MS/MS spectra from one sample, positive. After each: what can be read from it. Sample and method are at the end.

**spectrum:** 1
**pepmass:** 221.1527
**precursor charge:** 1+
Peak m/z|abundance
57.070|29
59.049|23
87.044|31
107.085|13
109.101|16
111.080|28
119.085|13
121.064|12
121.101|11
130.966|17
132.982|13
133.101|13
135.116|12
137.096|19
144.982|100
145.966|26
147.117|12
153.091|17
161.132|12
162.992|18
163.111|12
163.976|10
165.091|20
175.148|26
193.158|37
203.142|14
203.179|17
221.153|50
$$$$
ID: C14H21O2+; most likely C14H20O2 as [M+H]+. No structure assigned. Confidence 0.90. Elutes at 11.2 min.
Peak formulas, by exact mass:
- 57.070 C4H9+ loss of C10H12O2
- 59.049 C3H7O+ loss of C11H14O
- 87.044 C4H7O2+ loss of C10H14
- 107.085 C8H11+ loss of C6H10O2
- 109.101 C8H13+ loss of C6H8O2
- 111.080 C7H11O+ loss of C7H10O
- 119.085 C9H11+ loss of C5H10O2
- 121.064 C8H9O+ loss of C6H12O
- 121.101 C9H13+ loss of C5H8O2
- 133.101 C10H13+ loss of C4H8O2
- 135.116 C10H15+ loss of C4H6O2
- 137.096 C9H13O+ loss of C5H8O
- 147.117 C11H15+ loss of C3H6O2
- 153.091 C9H13O2+ loss of C5H8
- 161.132 C12H17+ loss of C2H4O2
- 163.111 C11H15O+ loss of C3H6O
- 165.091 C10H13O2+ loss of C4H8
- 175.148 C13H19+ loss of CH2O2
- 193.158 C13H21O+ loss of CO
- 203.142 C14H19O+ loss of H2O
- 221.153 C14H21O2+ (precursor)

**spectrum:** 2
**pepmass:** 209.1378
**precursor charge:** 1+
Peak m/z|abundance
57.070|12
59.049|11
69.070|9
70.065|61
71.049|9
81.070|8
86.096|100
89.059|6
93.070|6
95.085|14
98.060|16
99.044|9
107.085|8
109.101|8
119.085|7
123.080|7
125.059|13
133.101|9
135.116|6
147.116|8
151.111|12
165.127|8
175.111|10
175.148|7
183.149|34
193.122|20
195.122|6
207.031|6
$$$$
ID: By mass alone: 98.060 C5H8NO+, 89.059 C4H9O2+, 86.096 C5H12N+, 70.065 C4H8N+, 59.049 C3H7O+, 57.070 C4H9+. Often a marker: 86.096 (leucine or isoleucine immonium), 70.065 (proline immonium); isomers are possible. Elutes at 11.3 min.

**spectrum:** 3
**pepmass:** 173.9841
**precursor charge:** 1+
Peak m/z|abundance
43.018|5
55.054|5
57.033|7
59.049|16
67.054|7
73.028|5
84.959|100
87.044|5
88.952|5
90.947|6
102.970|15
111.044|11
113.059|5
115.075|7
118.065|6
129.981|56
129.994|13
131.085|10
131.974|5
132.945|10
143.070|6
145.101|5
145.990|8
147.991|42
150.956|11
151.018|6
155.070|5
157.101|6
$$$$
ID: Mass differences fit CO2 to 129.994. By mass alone: 43.018 C2H3O+. Elutes at 11.3 min.

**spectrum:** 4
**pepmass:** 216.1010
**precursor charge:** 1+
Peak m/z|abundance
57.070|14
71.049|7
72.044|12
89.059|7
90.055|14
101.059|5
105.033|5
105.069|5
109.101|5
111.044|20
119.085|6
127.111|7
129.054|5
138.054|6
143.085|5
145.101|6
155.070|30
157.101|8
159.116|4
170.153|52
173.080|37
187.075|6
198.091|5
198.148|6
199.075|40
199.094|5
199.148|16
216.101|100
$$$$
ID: C13H14NO2+; most likely C13H13NO2 as [M+H]+. No structure assigned. Confidence 0.86. Elutes at 11.4 min.
Peak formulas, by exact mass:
- 57.070 C4H9+ loss of C9H5NO2
- 71.049 C4H7O+ loss of C9H7NO
- 72.044 C3H6NO+ loss of C10H8O
- 90.055 C3H8NO2+ loss of C10H6
- 101.059 C5H9O2+ loss of C8H5N
- 105.033 C7H5O+ loss of C6H9NO
- 105.069 C8H9+ loss of C5H5NO2
- 111.044 C6H7O2+ loss of C7H7N
- 119.085 C9H11+ loss of C4H3NO2
- 138.054 C7H8NO2+ loss of C6H6
- 143.085 C11H11+ loss of C2H3NO2
- 145.101 C11H13+ loss of C2HNO2
- 157.101 C12H13+ loss of CHNO2
- 187.075 C12H11O2+ loss of CH3N
- 198.091 C13H12NO+ loss of H2O
- 199.075 C13H11O2+ loss of NH3
- 216.101 C13H14NO2+ (precursor)

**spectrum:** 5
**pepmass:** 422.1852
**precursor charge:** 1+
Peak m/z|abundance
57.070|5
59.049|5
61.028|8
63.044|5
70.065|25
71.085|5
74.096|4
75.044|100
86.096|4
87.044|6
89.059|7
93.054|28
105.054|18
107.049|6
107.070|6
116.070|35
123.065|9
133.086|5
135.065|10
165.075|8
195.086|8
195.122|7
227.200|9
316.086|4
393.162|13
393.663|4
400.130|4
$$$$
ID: Formula candidates: C14H32NO13+ 0.50. By mass alone: 165.075 C6H13O5+, 135.065 C5H11O4+, 123.065 C4H11O4+, 116.070 C5H10NO2+, 107.070 C4H11O3+, 107.049 C7H7O+, 105.054 C4H9O3+, 93.054 C3H9O3+, 89.059 C4H9O2+, 87.044 C4H7O2+, 75.044 C3H7O2+, 70.065 C4H8N+, 63.044 C2H7O2+, 61.028 C2H5O2+, 59.049 C3H7O+, 57.070 C4H9+. Often a marker: 70.065 (proline immonium); isomers are possible. Elutes at 11.5 min.

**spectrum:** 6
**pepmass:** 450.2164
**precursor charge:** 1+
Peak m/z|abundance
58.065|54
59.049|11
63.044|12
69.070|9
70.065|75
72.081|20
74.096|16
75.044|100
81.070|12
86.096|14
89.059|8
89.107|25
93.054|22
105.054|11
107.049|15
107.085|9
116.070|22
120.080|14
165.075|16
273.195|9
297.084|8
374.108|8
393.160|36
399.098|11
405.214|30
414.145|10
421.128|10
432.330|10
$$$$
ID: By mass alone: 165.075 C6H13O5+, 120.080 C8H10N+, 116.070 C5H10NO2+, 107.085 C8H11+, 107.049 C7H7O+, 105.054 C4H9O3+, 93.054 C3H9O3+, 89.107 C4H13N2+, 89.059 C4H9O2+, 86.096 C5H12N+, 81.070 C6H9+, 75.044 C3H7O2+, 74.096 C4H12N+, 72.081 C4H10N+, 70.065 C4H8N+, 69.070 C5H9+, 63.044 C2H7O2+, 59.049 C3H7O+, 58.065 C3H8N+. Often a marker: 70.065 (proline immonium); isomers are possible. Elutes at 11.5 min.

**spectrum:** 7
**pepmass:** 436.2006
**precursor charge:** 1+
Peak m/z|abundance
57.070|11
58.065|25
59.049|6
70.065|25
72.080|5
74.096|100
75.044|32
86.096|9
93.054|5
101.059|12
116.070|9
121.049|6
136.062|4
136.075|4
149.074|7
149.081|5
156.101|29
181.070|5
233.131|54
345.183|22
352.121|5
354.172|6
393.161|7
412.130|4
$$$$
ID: By mass alone: 156.101 C8H14NO2+, 149.081 C6H13O4+, 121.049 C4H9O4+, 116.070 C5H10NO2+, 101.059 C5H9O2+, 86.096 C5H12N+, 75.044 C3H7O2+, 74.096 C4H12N+, 72.080 C4H10N+, 70.065 C4H8N+, 59.049 C3H7O+, 58.065 C3H8N+, 57.070 C4H9+. Often a marker: 70.065 (proline immonium); isomers are possible. Elutes at 11.6 min.

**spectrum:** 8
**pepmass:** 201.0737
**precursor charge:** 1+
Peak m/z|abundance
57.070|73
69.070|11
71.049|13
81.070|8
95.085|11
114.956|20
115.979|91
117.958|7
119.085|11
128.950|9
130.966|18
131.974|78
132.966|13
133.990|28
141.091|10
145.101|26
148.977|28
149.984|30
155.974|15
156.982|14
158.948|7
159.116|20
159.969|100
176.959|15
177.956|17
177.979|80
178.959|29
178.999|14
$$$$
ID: By mass alone: 141.091 C8H13O2+, 95.085 C7H11+, 81.070 C6H9+, 71.049 C4H7O+, 69.070 C5H9+, 57.070 C4H9+. Elutes at 11.6 min.

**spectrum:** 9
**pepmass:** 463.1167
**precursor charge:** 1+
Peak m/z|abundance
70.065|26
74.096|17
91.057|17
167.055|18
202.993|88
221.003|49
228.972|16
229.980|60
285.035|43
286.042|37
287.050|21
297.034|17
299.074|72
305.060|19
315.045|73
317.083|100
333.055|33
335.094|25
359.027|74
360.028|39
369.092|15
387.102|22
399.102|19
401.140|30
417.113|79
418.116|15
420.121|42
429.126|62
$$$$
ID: Mass differences fit CH2O2 + H2O to 399.102. By mass alone: 74.096 C4H12N+, 70.065 C4H8N+. Often a marker: 70.065 (proline immonium); isomers are possible. Elutes at 11.7 min.

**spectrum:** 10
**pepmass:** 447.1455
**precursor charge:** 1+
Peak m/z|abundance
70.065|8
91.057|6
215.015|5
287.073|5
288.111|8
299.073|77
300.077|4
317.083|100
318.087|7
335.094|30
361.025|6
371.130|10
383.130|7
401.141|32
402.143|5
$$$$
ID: Mass differences fit CH2O2 to 401.141. By mass alone: 70.065 C4H8N+. Elutes at 11.7 min.

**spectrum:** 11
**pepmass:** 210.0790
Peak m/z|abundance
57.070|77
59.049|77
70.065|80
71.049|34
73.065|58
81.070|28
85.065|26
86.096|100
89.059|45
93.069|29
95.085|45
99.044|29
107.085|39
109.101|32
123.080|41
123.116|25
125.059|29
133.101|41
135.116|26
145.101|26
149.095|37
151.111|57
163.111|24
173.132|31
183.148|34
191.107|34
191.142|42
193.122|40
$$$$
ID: By mass alone: 163.111 C11H15O+, 149.095 C10H13O+, 145.101 C11H13+, 135.116 C10H15+, 133.101 C10H13+, 107.085 C8H11+, 95.085 C7H11+, 93.069 C7H9+, 89.059 C4H9O2+, 86.096 C5H12N+, 85.065 C5H9O+, 81.070 C6H9+, 73.065 C4H9O+, 71.049 C4H7O+, 70.065 C4H8N+, 59.049 C3H7O+, 57.070 C4H9+. Often a marker: 89.059 (polyethylene glycol unit), 86.096 (leucine or isoleucine immonium), 70.065 (proline immonium); isomers are possible. Elutes at 11.7 min.

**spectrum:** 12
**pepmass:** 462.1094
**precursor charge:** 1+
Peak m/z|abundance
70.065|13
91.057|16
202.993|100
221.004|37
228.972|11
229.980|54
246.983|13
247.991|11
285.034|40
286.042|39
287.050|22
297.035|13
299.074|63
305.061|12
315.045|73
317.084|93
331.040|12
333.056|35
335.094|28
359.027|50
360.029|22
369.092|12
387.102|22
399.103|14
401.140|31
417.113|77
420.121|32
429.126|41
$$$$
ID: By mass alone: 70.065 C4H8N+. Elutes at 11.7 min.

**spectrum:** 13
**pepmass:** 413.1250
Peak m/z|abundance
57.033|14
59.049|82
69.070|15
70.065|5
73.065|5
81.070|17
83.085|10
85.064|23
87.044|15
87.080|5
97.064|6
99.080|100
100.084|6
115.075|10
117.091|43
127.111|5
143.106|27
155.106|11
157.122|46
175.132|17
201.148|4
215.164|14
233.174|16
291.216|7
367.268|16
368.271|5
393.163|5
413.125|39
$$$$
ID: Formula candidates: C19H25O8S+ 0.25. By mass alone: 157.122 C9H17O2+, 155.106 C9H15O2+, 143.106 C8H15O2+, 127.111 C8H15O+, 117.091 C6H13O2+, 115.075 C6H11O2+, 99.080 C6H11O+, 97.064 C6H9O+, 87.044 C4H7O2+, 85.064 C5H9O+, 83.085 C6H11+, 81.070 C6H9+, 70.065 C4H8N+, 69.070 C5H9+, 59.049 C3H7O+, 57.033 C3H5O+. Elutes at 11.7 min.

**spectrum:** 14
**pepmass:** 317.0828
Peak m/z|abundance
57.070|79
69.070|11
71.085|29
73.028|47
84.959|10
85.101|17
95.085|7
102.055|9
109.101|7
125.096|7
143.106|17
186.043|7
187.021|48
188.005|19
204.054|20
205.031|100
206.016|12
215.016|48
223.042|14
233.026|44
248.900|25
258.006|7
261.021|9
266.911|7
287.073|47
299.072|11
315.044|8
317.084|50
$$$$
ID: Formula candidates: C17H17O4S+ 0.28; C11H18NaO9+ 0.19. Mass differences fit H2O to 299.072, CH2O to 287.073. By mass alone: 109.101 C8H13+, 102.055 C4H8NO2+, 95.085 C7H11+, 85.101 C6H13+, 73.028 C3H5O2+, 71.085 C5H11+, 69.070 C5H9+, 57.070 C4H9+. Elutes at 11.8 min.

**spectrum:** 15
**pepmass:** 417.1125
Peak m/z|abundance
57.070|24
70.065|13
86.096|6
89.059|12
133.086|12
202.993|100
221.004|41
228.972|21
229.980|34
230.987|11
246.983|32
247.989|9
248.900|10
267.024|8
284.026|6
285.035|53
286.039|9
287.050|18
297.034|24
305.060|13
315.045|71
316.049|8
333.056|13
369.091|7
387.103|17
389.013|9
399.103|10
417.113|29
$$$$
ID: Formula candidates: C16H21N2O11+ 0.65. If right, neutral C16H20N2O11, [M+H]+. Under C16H21N2O11+: main product ions: 399.103 C16H19N2O10+, 369.091 C15H17N2O9+, 315.045 C11H11N2O9+, 305.060 C10H13N2O9+, 297.034 C11H9N2O8+, 287.050 C10H11N2O8+, 285.035 C10H9N2O8+, 267.024 C10H7N2O7+, 221.004 C5H5N2O8+, 202.993 C5H3N2O7+, 133.086 C6H13O3+, 89.059 C4H9O2+, 86.096 C5H12N+, 70.065 C4H8N+, 57.070 C4H9+. Mass differences fit CH2O to 387.103. Elutes at 11.8 min.

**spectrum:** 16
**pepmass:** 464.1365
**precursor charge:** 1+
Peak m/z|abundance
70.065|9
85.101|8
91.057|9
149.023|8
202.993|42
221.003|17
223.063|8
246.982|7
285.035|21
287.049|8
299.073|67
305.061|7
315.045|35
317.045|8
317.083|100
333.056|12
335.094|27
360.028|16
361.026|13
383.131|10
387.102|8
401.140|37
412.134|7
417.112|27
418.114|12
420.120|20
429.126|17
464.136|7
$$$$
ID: Mass differences fit C5H7NO3 to 335.094. By mass alone: 85.101 C6H13+, 70.065 C4H8N+. Elutes at 11.8 min.

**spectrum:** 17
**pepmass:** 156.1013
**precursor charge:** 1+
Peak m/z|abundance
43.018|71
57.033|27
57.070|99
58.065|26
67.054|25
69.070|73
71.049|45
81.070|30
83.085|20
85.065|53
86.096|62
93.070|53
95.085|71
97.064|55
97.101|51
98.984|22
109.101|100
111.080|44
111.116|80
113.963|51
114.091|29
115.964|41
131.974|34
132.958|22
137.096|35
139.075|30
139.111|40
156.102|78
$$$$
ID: Mass differences fit NH3 to 139.075, C2H2O to 114.091, CH3NO to 111.080, C2H5NO2 to 81.070. By mass alone: 139.075 C8H11O2+, 114.091 C6H12NO+, 111.080 C7H11O+, 109.101 C8H13+, 97.101 C7H13+, 97.064 C6H9O+, 95.085 C7H11+, 93.070 C7H9+, 86.096 C5H12N+, 85.065 C5H9O+, 83.085 C6H11+, 81.070 C6H9+, 71.049 C4H7O+, 69.070 C5H9+, 67.054 C5H7+, 58.065 C3H8N+, 57.070 C4H9+, 57.033 C3H5O+, 43.018 C2H3O+. Often a marker: 86.096 (leucine or isoleucine immonium); isomers are possible. Elutes at 11.8 min.

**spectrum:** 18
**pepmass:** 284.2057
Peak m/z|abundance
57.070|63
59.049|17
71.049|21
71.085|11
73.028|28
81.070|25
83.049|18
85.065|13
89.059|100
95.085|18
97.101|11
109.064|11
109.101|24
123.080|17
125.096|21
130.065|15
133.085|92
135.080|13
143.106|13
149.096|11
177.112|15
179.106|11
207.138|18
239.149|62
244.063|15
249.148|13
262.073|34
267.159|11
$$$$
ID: Ion formula probably C12H30NO6+. The call may need more than this one scan. Confidence 0.73. Elutes at 11.8 min.
Possible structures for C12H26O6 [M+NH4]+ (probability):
- 3,6,9,12,15-Pentaoxaheptadecan-1-ol, CCOCCOCCOCCOCCOCCO: 34%
- not listed: 66%
Peak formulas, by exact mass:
- 57.070 C4H9+
- 59.049 C3H7O+
- 71.049 C4H7O+
- 71.085 C5H11+
- 73.028 C3H5O2+
- 81.070 C6H9+
- 83.049 C5H7O+
- 85.065 C5H9O+ loss of C7H21NO5
- 89.059 C4H9O2+ loss of C8H21NO4
- 95.085 C7H11+ loss of C5H19NO6
- 97.101 C7H13+ loss of C5H17NO6
- 109.064 C7H9O+ loss of C5H21NO5
- 109.101 C8H13+ loss of C4H17NO6
- 123.080 C8H11O+ loss of C4H19NO5
- 125.096 C8H13O+ loss of C4H17NO5
- 133.085 C6H13O3+ loss of C6H17NO3
- 135.080 C9H11O+ loss of C3H19NO5
- 143.106 C8H15O2+ loss of C4H15NO4
- 149.096 C10H13O+ loss of C2H17NO5
- 239.149 C10H23O6+ loss of C2H7N

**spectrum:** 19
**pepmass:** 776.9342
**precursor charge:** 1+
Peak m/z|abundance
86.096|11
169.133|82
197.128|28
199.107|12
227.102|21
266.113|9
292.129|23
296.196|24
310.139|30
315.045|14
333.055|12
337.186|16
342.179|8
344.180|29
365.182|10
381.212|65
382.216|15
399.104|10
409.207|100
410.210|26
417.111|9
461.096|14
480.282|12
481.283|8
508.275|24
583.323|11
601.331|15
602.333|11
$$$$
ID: By mass alone: 169.133 C9H17N2O+, 86.096 C5H12N+. Elutes at 11.8 min.

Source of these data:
Sample origin: Archangium primigenium
Instrument: Orbitrap Fusion
Sample metadata: method: Orbitrap Fusion
Data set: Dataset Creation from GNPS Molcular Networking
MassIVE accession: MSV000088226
